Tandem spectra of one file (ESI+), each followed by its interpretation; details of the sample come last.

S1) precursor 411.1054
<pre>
59.050/142 (C3H7O+)
81.070/240 (C6H9+)
83.086/100 (C6H11+)
85.065/195 (C5H9O+)
93.070/163 (C7H9+)
95.049/138 (C6H7O+)
95.086/214 (C7H11+)
99.044/145 (C5H7O2+)
99.081/145 (C6H11O+)
105.070/124 (C8H9+)
107.086/164 (C8H11+)
109.065/134 (C7H9O+)
109.101/156 (C8H13+)
119.086/101 (C9H11+)
121.102/137 (C9H13+)
123.081/189 (C8H11O+)
125.096/300 (C8H13O+)
133.102/200 (C10H13+)
139.112/115 (C9H15O+)
143.107/102 (C8H15O2+)
145.029/238 (C9H5O2+)
145.102/129 (C11H13+)
147.044/438 (C9H7O2+)
147.117/122 (C11H15+)
151.112/101 (C10H15O+)
153.091/120 (C9H13O2+)
159.117/104 (C12H15+)
161.096/113 (C11H13O+)
163.112/150 (C11H15O+)
166.087/156
177.055/999 (C10H9O3+)
235.144/282
265.155/315
277.216/132
279.232/173
411.105/487 (C20H20NaO8+ precursor)
</pre>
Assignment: Best ion formula, uncertain: C20H20NaO8+. Confidence 0.59. RT 3.5 min.

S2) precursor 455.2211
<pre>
153.070/31
167.070/22
178.078/61
180.081/131 (C13H10N+)
181.084/41
190.066/123 (C14H8N+)
191.068/32
203.040/28
206.084/69 (C8H16NO3S+)
207.092/999 (C14H11N2+)
208.096/289
209.099/35
221.050/72
235.098/309
236.102/86
312.123/36
330.134/141
331.138/24
</pre>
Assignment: Best ion formula, uncertain: C22H35N2O6S+. Another ion of the same compound would help confirm this. Confidence 0.54. RT 3.5 min.

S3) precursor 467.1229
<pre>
81.070/123 (C6H9+)
86.096/108 (C5H12N+)
91.054/69 (C7H7+)
91.892/115
93.070/83 (C7H9+)
95.086/88 (C7H11+)
97.101/79 (C7H13+)
99.081/133 (C6H11O+)
107.086/74 (C8H11+)
110.071/129 (C5H8N3+)
116.071/79 (C5H10NO2+)
119.086/88 (C9H11+)
120.081/69 (C8H10N+)
123.081/80 (C8H11O+)
125.096/124 (C8H13O+)
133.102/92 (C10H13+)
137.060/75 (C8H9O2+)
156.077/90 (C6H10N3O2+)
177.055/100 (C10H9O3+)
180.081/77 (C13H10N+)
180.102/189 (C10H14NO2+)
181.050/76
189.113/90
189.128/71
190.066/101 (C14H8N+)
206.083/119 (C14H10N2+•)
207.092/999 (C14H11N2+)
208.096/134
235.098/409 (C14H11N4+)
236.102/75
245.138/199
266.103/298
343.129/157 (C16H17N5O4+•)
344.173/69
395.296/72
422.302/71
</pre>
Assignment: C22H20ClN6O4+; most likely C22H19ClN6O4 as [M+H]+. No structure assigned. Confidence 0.75. RT 3.5 min.
Possible structures for C22H19ClN6O4 [M+H]+ (probability): O=Cc1c(Cl)nc(C(O)CCC(=O)O)n1Cc1ccc(-c2ccccc2-c2nn[nH]n2)cc1 (in silico) 14%; not listed 86%

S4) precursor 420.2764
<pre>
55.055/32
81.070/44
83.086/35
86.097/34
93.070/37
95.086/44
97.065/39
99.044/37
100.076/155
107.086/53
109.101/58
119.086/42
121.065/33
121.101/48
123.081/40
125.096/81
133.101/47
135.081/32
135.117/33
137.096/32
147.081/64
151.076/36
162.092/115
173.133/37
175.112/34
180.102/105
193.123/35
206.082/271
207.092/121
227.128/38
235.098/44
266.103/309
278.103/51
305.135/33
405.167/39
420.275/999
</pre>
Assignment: By mass alone: 173.133 C13H17+, 151.076 C9H11O2+, 137.096 C9H13O+, 135.117 C10H15+, 135.081 C9H11O+, 133.101 C10H13+, 125.096 C8H13O+, 123.081 C8H11O+, 121.101 C9H13+, 121.065 C8H9O+, 119.086 C9H11+, 109.101 C8H13+, 107.086 C8H11+, 100.076 C5H10NO+, 99.044 C5H7O2+, 97.065 C6H9O+, 95.086 C7H11+, 93.070 C7H9+, 86.097 C5H12N+, 83.086 C6H11+, 81.070 C6H9+, 55.055 C4H7+. RT 3.5 min.

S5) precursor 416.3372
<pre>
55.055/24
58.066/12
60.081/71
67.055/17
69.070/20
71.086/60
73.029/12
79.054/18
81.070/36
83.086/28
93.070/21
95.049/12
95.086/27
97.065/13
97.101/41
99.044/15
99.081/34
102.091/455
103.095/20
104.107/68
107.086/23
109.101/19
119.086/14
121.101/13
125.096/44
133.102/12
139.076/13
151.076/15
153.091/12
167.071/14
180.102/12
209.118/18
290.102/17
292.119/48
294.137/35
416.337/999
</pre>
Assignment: Candidate ion formulas, none certain: C23H46NO5+ (score 0.77, explains 87%). If C23H46NO5+: assigned ions: 125.096 C8H13O+, 109.101 C8H13+, 107.086 C8H11+, 104.107 C5H14NO+, 102.091 C5H12NO+, 99.081 C6H11O+, 97.101 C7H13+, 95.086 C7H11+, 93.070 C7H9+, 83.086 C6H11+, 81.070 C6H9+, 71.086 C5H11+, 69.070 C5H9+, 60.081 C3H10N+, 55.055 C4H7+. RT 3.6 min.

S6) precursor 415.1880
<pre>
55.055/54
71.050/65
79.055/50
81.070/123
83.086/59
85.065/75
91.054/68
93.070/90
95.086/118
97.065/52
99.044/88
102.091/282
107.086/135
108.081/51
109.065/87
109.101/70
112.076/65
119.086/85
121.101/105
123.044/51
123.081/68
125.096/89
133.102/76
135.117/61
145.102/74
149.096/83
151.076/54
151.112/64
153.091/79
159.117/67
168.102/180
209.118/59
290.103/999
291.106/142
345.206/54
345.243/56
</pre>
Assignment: By mass alone: 168.102 C9H14NO2+, 159.117 C12H15+, 153.091 C9H13O2+, 151.112 C10H15O+, 151.076 C9H11O2+, 149.096 C10H13O+, 145.102 C11H13+, 135.117 C10H15+, 133.102 C10H13+, 125.096 C8H13O+, 123.081 C8H11O+, 123.044 C7H7O2+, 121.101 C9H13+, 119.086 C9H11+, 112.076 C6H10NO+, 109.101 C8H13+, 109.065 C7H9O+, 108.081 C7H10N+, 107.086 C8H11+, 102.091 C5H12NO+, 99.044 C5H7O2+, 97.065 C6H9O+, 95.086 C7H11+, 93.070 C7H9+, 91.054 C7H7+, 85.065 C5H9O+, 83.086 C6H11+, 81.070 C6H9+, 79.055 C6H7+, 71.050 C4H7O+, 55.055 C4H7+. RT 3.7 min.

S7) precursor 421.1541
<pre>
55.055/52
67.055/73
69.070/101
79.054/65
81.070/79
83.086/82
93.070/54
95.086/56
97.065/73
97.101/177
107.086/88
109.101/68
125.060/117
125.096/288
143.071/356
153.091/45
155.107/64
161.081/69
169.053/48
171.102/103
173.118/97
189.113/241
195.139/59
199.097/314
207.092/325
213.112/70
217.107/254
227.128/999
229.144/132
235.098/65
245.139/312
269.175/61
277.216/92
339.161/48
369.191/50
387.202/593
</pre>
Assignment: Composition C22H22ClN6O+; not identified further. RT 3.7 min.

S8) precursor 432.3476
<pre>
67.055/48 (C5H7+)
69.070/40 (C5H9+)
79.054/33 (C6H7+)
81.070/97 (C6H9+)
89.060/36
91.891/48
93.070/62 (C7H9+)
95.049/52 (C6H7O+)
95.086/79 (C7H11+)
97.065/54 (C6H9O+)
97.101/38 (C7H13+)
99.044/43 (C5H7O2+)
100.022/34
107.086/52 (C8H11+)
109.101/39 (C8H13+)
119.086/56 (C9H11+)
121.101/52 (C9H13+)
123.081/69 (C8H11O+)
125.096/94 (C8H13O+)
132.012/35
133.102/34 (C10H13+)
140.108/86 (C8H14NO+)
146.027/227
147.117/32 (C11H15+)
149.096/54 (C10H13O+)
161.133/42 (C12H17+)
162.128/194 (C11H16N+)
227.128/38
228.106/107
244.136/46
293.212/202 (C18H29O3+)
396.327/48 (C27H42NO+)
414.231/41
414.337/200 (C27H44NO2+)
415.341/43
432.348/999 (C27H46NO3+ precursor)
</pre>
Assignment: Best ion formula, uncertain: C27H46NO3+. Confidence 0.85. RT 3.8 min.

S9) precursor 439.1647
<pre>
59.050/40
81.070/29
95.086/34
99.081/24
107.086/25
117.034/42 (C8H5O+)
125.097/25
133.102/26
145.029/305 (C9H5O2+)
146.032/26
169.053/76 (C8H10ClN2+)
177.055/962 (C5H10ClN4O+)
178.058/67
178.078/33
180.081/101 (C13H10N+)
190.066/44 (C14H8N+)
192.081/199 (C14H10N+)
206.084/64
207.092/999 (C14H11N2+)
208.096/150
223.087/33
235.098/210 (C14H11N4+)
258.103/46 (C17H12N3+)
265.156/34
319.061/33
322.134/28
323.093/31
339.161/114 (C22H19N4+)
340.165/23
351.087/168
352.091/39
360.127/34
375.138/141
376.141/35
403.143/79 (C22H20ClN6+)
</pre>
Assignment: Tentatively CC(O)CCc1nc(Cl)c(CO)n1Cc1ccc(-c2ccccc2-c2nn[nH]n2)cc1 or a related isomer (C22H23ClN6O2, [M+H]+). Confidence 0.51. RT 3.8 min.

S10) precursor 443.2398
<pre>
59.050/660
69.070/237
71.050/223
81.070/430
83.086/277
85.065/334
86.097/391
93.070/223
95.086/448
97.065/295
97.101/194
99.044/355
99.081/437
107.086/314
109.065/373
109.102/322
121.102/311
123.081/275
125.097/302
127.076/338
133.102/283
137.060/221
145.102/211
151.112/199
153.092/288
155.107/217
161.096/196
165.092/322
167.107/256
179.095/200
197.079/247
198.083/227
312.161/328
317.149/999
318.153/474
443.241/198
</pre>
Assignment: By mass alone: 167.107 C10H15O2+, 165.092 C10H13O2+, 155.107 C9H15O2+, 153.092 C9H13O2+, 151.112 C10H15O+, 137.060 C8H9O2+, 133.102 C10H13+, 127.076 C7H11O2+, 125.097 C8H13O+, 123.081 C8H11O+, 121.102 C9H13+, 109.102 C8H13+, 109.065 C7H9O+, 107.086 C8H11+, 99.081 C6H11O+, 99.044 C5H7O2+, 97.101 C7H13+, 97.065 C6H9O+, 95.086 C7H11+, 93.070 C7H9+, 86.097 C5H12N+, 85.065 C5H9O+, 83.086 C6H11+, 81.070 C6H9+, 71.050 C4H7O+, 69.070 C5H9+, 59.050 C3H7O+. Possible markers: 86.097 (leucine or isoleucine immonium). RT 3.8 min.

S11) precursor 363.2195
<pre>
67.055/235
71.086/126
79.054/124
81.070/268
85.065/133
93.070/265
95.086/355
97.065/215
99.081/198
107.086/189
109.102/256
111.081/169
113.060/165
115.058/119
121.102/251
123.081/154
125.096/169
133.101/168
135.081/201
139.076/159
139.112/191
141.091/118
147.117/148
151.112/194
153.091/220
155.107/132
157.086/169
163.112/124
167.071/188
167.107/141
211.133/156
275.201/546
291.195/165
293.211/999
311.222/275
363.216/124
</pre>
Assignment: By mass alone: 163.112 C11H15O+, 157.086 C8H13O3+, 155.107 C9H15O2+, 153.091 C9H13O2+, 151.112 C10H15O+, 147.117 C11H15+, 141.091 C8H13O2+, 139.112 C9H15O+, 139.076 C8H11O2+, 135.081 C9H11O+, 133.101 C10H13+, 125.096 C8H13O+, 123.081 C8H11O+, 121.102 C9H13+, 113.060 C6H9O2+, 111.081 C7H11O+, 109.102 C8H13+, 107.086 C8H11+, 99.081 C6H11O+, 97.065 C6H9O+, 95.086 C7H11+, 93.070 C7H9+, 85.065 C5H9O+, 81.070 C6H9+, 79.054 C6H7+, 71.086 C5H11+, 67.055 C5H7+. Candidate ion formulas, none certain: C18H35O5S+ (score 0.29, explains 100%). RT 3.8 min.

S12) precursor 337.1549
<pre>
79.054/23
81.070/47 (C6H9+)
95.086/41 (C7H11+)
97.065/35
99.081/21
105.070/27
107.086/37
121.101/35
133.101/22
135.081/30
135.117/30
144.081/44 (C10H10N+)
145.029/262 (C9H5O2+)
145.101/21
146.032/24
149.060/21
167.070/28
177.055/999 (C10H9O3+ feruloyl acylium)
177.091/23
178.058/118
</pre>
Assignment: [M+H]+ of C20H20N2O3, probably COc1cc(C=CC(=O)NCCc2c[nH]c3ccccc23)ccc1O. Confidence 0.73. RT 4.0 min.
Possible structures for C20H20N2O3 [M+H]+ (probability): COc1cc(C=CC(=O)NCCc2c[nH]c3ccccc23)ccc1O 73%; not listed 27%

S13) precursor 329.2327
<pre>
55.055/212 (C4H7+)
67.055/472 (C5H7+)
69.070/360 (C5H9+)
71.086/484 (C5H11+)
81.070/581 (C6H9+)
83.049/236 (C5H7O+)
83.086/185 (C6H11+)
93.070/494 (C7H9+)
95.086/619 (C7H11+)
97.065/299 (C6H9O+)
97.101/236 (C7H13+)
99.081/456 (C6H11O+)
107.086/299 (C8H11+)
109.101/826 (C8H13+)
119.086/275 (C9H11+)
121.101/610 (C9H13+)
125.096/359 (C8H13O+)
133.102/350 (C10H13+)
135.117/252 (C10H15+)
137.097/263 (C9H13O+)
139.112/733 (C9H15O+)
142.123/218
145.101/186 (C11H13+)
147.117/234 (C11H15+)
149.096/290 (C10H13O+)
149.133/248 (C11H17+)
151.112/301 (C10H15O+)
155.107/548 (C9H15O2+)
157.122/999 (C9H17O2+)
173.117/475 (C9H17O3+)
177.128/261 (C12H17O+)
195.139/289 (C12H19O2+)
275.201/501 (C18H27O2+)
277.216/784
293.211/933 (C18H29O3+)
295.227/313
</pre>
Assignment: C18H33O5+; most likely C18H32O5 as [M+H]+. No structure assigned. Confidence 0.81. RT 4.1 min.

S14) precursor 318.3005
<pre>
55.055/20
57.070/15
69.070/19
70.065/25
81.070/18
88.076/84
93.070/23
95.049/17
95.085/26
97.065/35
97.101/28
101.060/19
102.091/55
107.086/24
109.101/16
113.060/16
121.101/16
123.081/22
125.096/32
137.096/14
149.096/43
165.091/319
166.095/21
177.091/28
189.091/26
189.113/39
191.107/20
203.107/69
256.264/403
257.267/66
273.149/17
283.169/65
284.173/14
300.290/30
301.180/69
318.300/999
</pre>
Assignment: Composition C18H40NO3+; not identified further. RT 4.4 min.

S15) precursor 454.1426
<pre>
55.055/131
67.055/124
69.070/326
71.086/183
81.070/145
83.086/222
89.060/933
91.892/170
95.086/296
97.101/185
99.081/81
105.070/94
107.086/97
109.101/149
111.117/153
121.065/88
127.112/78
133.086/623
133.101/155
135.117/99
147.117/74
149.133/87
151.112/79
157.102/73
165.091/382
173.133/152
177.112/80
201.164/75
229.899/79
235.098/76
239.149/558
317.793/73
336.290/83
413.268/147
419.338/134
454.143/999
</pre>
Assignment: By mass alone: 173.133 C13H17+, 165.091 C10H13O2+, 157.102 C12H13+, 151.112 C10H15O+, 149.133 C11H17+, 147.117 C11H15+, 135.117 C10H15+, 133.101 C10H13+, 133.086 C6H13O3+, 121.065 C8H9O+, 111.117 C8H15+, 109.101 C8H13+, 107.086 C8H11+, 105.070 C8H9+, 99.081 C6H11O+, 97.101 C7H13+, 95.086 C7H11+, 89.060 C4H9O2+, 83.086 C6H11+, 81.070 C6H9+, 71.086 C5H11+, 69.070 C5H9+, 67.055 C5H7+, 55.055 C4H7+. Possible markers: 133.086 (polyethylene glycol unit), 89.060 (polyethylene glycol unit). RT 4.6 min.

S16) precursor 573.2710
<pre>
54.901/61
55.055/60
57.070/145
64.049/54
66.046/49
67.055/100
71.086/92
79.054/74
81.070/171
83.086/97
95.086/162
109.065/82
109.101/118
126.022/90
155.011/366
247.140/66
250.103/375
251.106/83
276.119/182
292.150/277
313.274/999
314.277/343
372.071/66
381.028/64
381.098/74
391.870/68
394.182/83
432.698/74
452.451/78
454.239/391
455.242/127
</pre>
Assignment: By mass alone: 109.101 C8H13+, 109.065 C7H9O+, 95.086 C7H11+, 83.086 C6H11+, 81.070 C6H9+, 79.054 C6H7+, 71.086 C5H11+, 67.055 C5H7+, 57.070 C4H9+, 55.055 C4H7+. RT 5.2 min.

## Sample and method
Species: Homo sapiens
Instrument: Q Exactive
Study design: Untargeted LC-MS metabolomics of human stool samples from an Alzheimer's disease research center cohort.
Material: stool
Dataset: U19 Stanford ADRC Samples
Repository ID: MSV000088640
